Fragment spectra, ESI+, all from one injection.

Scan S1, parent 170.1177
VERY STRONG [over 50%]: [170.1175 [C9H16NO2+ (precursor)]	148.9771	138.0916 [C8H12NO+ (CH4O lost)]	130.9666	126.0915 [C7H12NO+ (C2H4O lost)]	111.0805 [C7H11O+ (C2H5NO lost)]	110.0601 [C6H8NO+ (C3H8O lost)]	100.1120 [C6H14N+ (C3H2O2 lost)]]
STRONG [20 to 50%]: [153.0910 [C9H13O2+ (NH3 lost)]	140.1072 [C8H14NO+ (CH2O lost)]	125.0963 [C8H13O+ (CH3NO lost)]	111.0440 [C6H7O2+ (C3H9N lost)]	110.0965 [C7H12N+ (C2H4O2 lost)]	109.0649 [C7H9O+ (C2H7NO lost)]	97.0648 [C6H9O+ (C3H7NO lost)]	95.0854 [C7H11+ (C2H5NO2 lost)]	93.0699 [C7H9+ (C2H7NO2 lost)]	89.0709	88.9526	85.0648 [C5H9O+ (C4H7NO lost)]	83.0856 [C6H11+ (C3H5NO2 lost)]	69.0701 [C5H9+]	55.0547 [C4H7+]]
MEDIUM [5 to 20%]: [130.0080	125.9612	107.9504	107.0855 [C8H11+ (CH5NO2 lost)]	72.0447 [C3H6NO+ (C6H10O lost)]]
-> Ion C9H16NO2+, likely [M+H]+ of C9H15NO2; structure open. Estimated probability 0.72. RT 2.2 min.

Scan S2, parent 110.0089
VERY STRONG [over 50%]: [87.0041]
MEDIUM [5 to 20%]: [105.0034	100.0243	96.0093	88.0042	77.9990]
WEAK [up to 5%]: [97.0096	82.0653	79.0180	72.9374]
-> Reads as magnesium adduct ion (MgC3H4NO2+). Estimated probability 0.94. RT 2.6 min.

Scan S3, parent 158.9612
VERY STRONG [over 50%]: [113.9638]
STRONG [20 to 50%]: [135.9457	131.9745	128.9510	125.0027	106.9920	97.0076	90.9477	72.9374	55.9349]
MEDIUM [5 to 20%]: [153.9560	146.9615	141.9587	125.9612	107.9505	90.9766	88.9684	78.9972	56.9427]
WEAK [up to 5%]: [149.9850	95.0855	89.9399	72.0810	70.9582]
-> Reads as inorganic or metal-containing ion. Estimated probability 0.80. RT 2.5 min.

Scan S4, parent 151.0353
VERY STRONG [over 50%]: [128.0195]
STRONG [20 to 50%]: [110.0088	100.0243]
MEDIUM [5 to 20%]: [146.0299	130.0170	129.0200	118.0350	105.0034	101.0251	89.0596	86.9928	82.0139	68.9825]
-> Reads as magnesium adduct ion (MgC5H7N2O2+). Estimated probability 0.79. RT 2.2 min.

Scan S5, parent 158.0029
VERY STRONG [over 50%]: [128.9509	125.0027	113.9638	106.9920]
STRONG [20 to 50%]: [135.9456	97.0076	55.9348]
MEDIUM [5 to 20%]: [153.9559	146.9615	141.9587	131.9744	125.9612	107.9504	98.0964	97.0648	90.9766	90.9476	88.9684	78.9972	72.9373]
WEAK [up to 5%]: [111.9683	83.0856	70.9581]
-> No annotation. RT 2.6 min.

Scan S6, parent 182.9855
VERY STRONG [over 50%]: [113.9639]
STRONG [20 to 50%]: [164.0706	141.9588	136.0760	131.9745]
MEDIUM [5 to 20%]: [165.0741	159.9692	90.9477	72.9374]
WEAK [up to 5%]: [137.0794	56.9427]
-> Reads as inorganic or metal-containing ion. Estimated probability 0.80. RT 2.9 min.

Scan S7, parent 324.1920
VERY STRONG [over 50%]: [289.1547 [C16H21N2O3+ (H2O + NH3 lost)]	181.0973 [C9H13N2O2+]]
STRONG [20 to 50%]: [307.1650 [C16H23N2O4+ (NH3 lost)]	290.1577	152.0707 [C8H10NO2+]	150.0551 [C8H8NO2+]	138.0915 [C8H12NO+]]
MEDIUM [5 to 20%]: [324.1913 [C16H26N3O4+ (precursor)]	306.1808 [C16H24N3O3+ (H2O lost)]	199.1077 [C9H15N2O3+]	182.1011	182.0812 [C9H12NO3+]	169.0973 [C8H13N2O2+]	164.0703 [C9H10NO2+]	156.1018 [C8H14NO2+]	140.1072 [C8H14NO+]	126.0913 [C7H12NO+]	122.0601 [C7H8NO+]	97.0650 [C6H9O+]]
WEAK [up to 5%]: [267.9235	182.0510	180.8813	93.9473	70.0654 [C4H8N+]	55.0547 [C4H7+]]
-> Ion formula C16H26N3O4+; adduct and structure open. A better scan would help confirm this. Estimated probability 0.94. RT 2.3 min.

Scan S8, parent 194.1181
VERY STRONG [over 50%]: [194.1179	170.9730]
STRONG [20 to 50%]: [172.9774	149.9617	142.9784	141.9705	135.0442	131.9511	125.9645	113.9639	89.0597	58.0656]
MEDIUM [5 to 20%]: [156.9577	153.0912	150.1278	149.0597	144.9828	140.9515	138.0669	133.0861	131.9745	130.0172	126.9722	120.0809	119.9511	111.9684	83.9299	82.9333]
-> Tentative composition C11H16NO2+. A better scan would help confirm this. Some main peaks are unassigned, so the spectrum may be mixed. RT 2.4 min.

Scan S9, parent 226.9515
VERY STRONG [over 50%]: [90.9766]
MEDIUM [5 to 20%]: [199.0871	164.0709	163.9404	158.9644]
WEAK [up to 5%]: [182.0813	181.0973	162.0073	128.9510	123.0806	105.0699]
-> Reads as inorganic or metal-containing ion. A better scan would help confirm this. Estimated probability 0.78. RT 2.5 min.

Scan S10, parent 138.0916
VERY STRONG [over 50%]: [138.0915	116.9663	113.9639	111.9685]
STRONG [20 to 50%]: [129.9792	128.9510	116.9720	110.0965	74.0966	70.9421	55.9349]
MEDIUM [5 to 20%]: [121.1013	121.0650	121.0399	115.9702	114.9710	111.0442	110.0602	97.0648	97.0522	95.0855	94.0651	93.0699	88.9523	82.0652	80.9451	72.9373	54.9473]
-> Tentative composition C8H12NO+. This ion alone may not settle the call. Some main peaks are unassigned, so the spectrum may be mixed. RT 2.2 min.

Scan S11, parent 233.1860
VERY STRONG [over 50%]: [170.1176 [C9H16NO2+ (C2H9NO lost)]]
STRONG [20 to 50%]: [188.1286 [C9H18NO3+ (C2H7N lost)]	156.1018 [C8H14NO2+ (C3H11NO lost)]	138.0917 [C8H12NO+ (C3H13NO2 lost)]]
MEDIUM [5 to 20%]: [216.1128	187.0257	181.1223	171.1210	140.1076 [C8H14NO+ (C3H11NO2 lost)]	110.0966 [C7H12N+]	107.0857 [C8H11+]	95.0854 [C7H11+]	88.0217	81.0701 [C6H9+]]
WEAK [up to 5%]: [214.1803	213.9347	191.9301	156.1121	143.8127	142.1233 [C8H16NO+ (C3H9NO2 lost)]	116.9009	69.9328	55.0547 [C4H7+]]
-> Ion C11H25N2O3+, likely [M+NH4]+ of C11H21NO3; structure open. Estimated probability 0.79. RT 2.5 min.

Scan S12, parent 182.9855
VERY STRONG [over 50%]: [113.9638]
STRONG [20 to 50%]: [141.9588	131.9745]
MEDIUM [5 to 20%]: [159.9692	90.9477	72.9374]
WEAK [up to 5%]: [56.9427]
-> Reads as inorganic or metal-containing ion. Estimated probability 0.80. RT 2.5 min.

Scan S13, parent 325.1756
VERY STRONG [over 50%]: [182.0815 [C9H12NO3+]	164.0705 [C9H10NO2+]]
MEDIUM [5 to 20%]: [289.1545 [C16H21N2O3+ (2 H2O lost)]	183.0851	165.0740	136.0760 [C8H10NO+]	126.0915 [C7H12NO+]]
WEAK [up to 5%]: [152.0706	150.0551	83.0856 [C6H11+]]
-> Ion C16H25N2O5+, likely [M+H]+ of C16H24N2O5; structure open. A better scan would help confirm this. Estimated probability 0.70. RT 2.7 min.

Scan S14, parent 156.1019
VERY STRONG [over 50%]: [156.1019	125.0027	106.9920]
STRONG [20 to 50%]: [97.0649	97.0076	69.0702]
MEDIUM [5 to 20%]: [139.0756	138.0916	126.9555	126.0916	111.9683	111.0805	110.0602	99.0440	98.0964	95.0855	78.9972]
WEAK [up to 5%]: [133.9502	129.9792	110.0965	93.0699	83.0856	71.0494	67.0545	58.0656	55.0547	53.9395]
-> Ion C8H14NO2+, likely [M+H]+ of C8H13NO2; structure open. Some main peaks are unassigned, so the spectrum may be mixed. RT 2.2 min.

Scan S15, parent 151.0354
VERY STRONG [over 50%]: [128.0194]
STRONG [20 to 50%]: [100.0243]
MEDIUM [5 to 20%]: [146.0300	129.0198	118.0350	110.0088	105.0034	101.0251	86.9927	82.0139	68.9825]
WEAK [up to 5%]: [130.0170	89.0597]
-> Reads as magnesium adduct ion (MgC5H7N2O2+). Estimated probability 0.79. RT 2.8 min.

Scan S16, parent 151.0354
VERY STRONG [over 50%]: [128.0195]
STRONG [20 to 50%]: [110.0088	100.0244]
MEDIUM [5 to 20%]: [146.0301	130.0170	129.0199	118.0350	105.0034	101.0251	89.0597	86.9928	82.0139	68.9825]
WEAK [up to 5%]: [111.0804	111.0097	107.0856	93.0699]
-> Reads as magnesium adduct ion (MgC5H7N2O2+). Estimated probability 0.79. RT 2.4 min.

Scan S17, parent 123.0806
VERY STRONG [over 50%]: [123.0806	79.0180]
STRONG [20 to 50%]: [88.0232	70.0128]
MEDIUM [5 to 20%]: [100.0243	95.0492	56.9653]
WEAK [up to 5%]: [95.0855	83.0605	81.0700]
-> Ion C8H11O+, likely [M+H]+ of C8H10O; structure open. RT 2.8 min.

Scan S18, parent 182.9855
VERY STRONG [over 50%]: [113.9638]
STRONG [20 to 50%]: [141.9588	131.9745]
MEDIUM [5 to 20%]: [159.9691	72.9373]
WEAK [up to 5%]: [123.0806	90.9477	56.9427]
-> Reads as inorganic or metal-containing ion. Estimated probability 0.80. RT 2.2 min.

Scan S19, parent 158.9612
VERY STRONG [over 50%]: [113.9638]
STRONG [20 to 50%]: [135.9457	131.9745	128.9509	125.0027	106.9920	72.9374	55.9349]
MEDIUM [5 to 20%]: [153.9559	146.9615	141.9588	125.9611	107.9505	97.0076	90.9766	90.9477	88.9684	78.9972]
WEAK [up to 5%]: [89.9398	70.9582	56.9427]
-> Reads as inorganic or metal-containing ion. Estimated probability 0.80. RT 2.3 min.

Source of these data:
Source: Homo sapiens
Acquired on: Q Exactive
Clinical group: schizophrenia
Method: positive mode, Q Exactive
Material: stool
Title: Schizophrenia and aging study
Keywords: Metabolomics, Stool, LC/MS
